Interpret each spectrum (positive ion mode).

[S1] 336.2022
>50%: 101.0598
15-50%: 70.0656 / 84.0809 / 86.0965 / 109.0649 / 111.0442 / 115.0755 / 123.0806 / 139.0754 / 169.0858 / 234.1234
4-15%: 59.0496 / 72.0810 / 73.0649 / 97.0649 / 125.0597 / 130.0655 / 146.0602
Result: The ion is C15H30NO7+. A better scan would help confirm this. It comes off at 130 s.
Assigned peaks: m/z 59.0496 C3H7O+ | m/z 73.0649 C4H9O+ | m/z 97.0649 C6H9O+ | m/z 101.0598 C5H9O2+ | m/z 109.0649 C7H9O+ | m/z 111.0442 C6H7O2+ | m/z 115.0755 C6H11O2+ | m/z 123.0806 C8H11O+ | m/z 125.0597 C7H9O2+ | m/z 139.0754 C8H11O2+ | m/z 169.0858 C9H13O3+

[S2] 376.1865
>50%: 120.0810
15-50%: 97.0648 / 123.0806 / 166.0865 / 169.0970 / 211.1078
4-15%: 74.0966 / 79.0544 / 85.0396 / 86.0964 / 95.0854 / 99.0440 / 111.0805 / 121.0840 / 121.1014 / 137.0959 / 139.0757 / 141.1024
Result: C19H26N3O5+; most likely C19H25N3O5 as [M+H]+. No structure assigned. It comes off at 192 s.
Assigned peaks: m/z 74.0966 C4H12N+ | m/z 79.0544 C6H7+ | m/z 85.0396 C3H5N2O+ | m/z 86.0964 C5H12N+ | m/z 95.0854 C7H11+ | m/z 97.0648 C6H9O+ | m/z 99.0440 C5H7O2+ | m/z 111.0805 C7H11O+ | m/z 120.0810 C8H10N+ | m/z 121.1014 C9H13+ | m/z 123.0806 C8H11O+ | m/z 137.0959 C9H13O+ | m/z 139.0757 C8H11O2+ | m/z 141.1024 C7H13N2O+ | m/z 166.0865 C9H12NO2+ | m/z 169.0970 C8H13N2O2+ | m/z 211.1078 C10H15N2O3+
Chance of each structure for C19H25N3O5 [M+H]+: 0.20 CC(C)CC1NC(=O)C(CC(=O)NC(Cc2ccccc2)C(=O)O)NC1=O (in silico) | 0.80 not listed

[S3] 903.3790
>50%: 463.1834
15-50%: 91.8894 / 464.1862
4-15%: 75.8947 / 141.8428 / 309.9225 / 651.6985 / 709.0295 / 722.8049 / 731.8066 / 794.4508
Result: [2M+Na]+ of C24H28N2O6; best candidate, uncertain: Diferuloyl putrescine, COc1cc(C=CC(=O)NCCCCNC(=O)C=Cc2ccc(O)c(OC)c2)ccc1O. Another ion of the same compound would help confirm this. It comes off at 205 s.

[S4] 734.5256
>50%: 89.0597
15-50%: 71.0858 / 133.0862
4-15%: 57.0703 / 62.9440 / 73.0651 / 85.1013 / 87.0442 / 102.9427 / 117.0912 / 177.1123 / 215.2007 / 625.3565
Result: [M+NH4]+ of C35H72O14; a weak lead is CCCCCCCCCOCCOCCOCCOCCOCCOCCOCCOCCOCCOCCOCCOCCOCCO or something close to it. Likely class: Organooxygen compounds. It comes off at 300 s.
Assigned peaks: m/z 57.0703 C4H9+ | m/z 71.0858 C5H11+ | m/z 73.0651 C4H9O+ | m/z 85.1013 C6H13+ | m/z 87.0442 C4H7O2+ | m/z 89.0597 C4H9O2+ | m/z 117.0912 C6H13O2+ | m/z 133.0862 C6H13O3+ | m/z 177.1123 C8H17O4+ | m/z 215.2007 C13H27O2+
Chance of each structure for C35H72O14 [M+NH4]+: 0.40 CCCCCCCCCOCCOCCOCCOCCOCCOCCOCCOCCOCCOCCOCCOCCOCCO | 0.60 not listed

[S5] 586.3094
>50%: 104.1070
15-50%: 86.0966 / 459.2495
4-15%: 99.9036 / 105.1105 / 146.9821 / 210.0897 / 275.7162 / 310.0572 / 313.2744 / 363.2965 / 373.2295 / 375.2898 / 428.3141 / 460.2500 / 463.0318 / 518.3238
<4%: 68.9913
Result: Fragments with one fitting formula: 104.1070 C5H14NO+, 86.0966 C5H12N+. It comes off at 315 s.

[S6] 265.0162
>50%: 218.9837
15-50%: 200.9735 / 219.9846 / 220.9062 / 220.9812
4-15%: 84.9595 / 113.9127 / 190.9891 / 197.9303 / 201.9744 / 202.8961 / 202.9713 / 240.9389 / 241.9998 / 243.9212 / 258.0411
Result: Likely inorganic or metal-containing ion. It comes off at 508 s.

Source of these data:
Organism or sample type: Mus musculus
Mass spectrometer: Q Exactive
Study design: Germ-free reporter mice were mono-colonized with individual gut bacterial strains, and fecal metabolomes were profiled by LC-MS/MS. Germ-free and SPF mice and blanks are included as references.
Treatment: none (germ-free)
Genotype: germ-free
Material: feces
Project: Mono-Colonized GF Reporter Mice
MassIVE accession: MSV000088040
